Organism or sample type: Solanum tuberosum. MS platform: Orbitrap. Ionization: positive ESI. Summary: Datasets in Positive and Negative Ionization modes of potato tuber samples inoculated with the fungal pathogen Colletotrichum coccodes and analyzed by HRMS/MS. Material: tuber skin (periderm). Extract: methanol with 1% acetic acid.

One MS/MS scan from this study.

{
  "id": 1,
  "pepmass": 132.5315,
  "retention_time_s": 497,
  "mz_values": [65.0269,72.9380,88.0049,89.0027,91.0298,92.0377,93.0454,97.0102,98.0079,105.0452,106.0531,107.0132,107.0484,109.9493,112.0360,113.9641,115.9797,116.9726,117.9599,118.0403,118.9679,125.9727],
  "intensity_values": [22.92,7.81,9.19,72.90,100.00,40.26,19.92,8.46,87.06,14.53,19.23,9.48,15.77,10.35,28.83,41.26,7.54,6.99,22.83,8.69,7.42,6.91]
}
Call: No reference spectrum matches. Formula: undetermined.
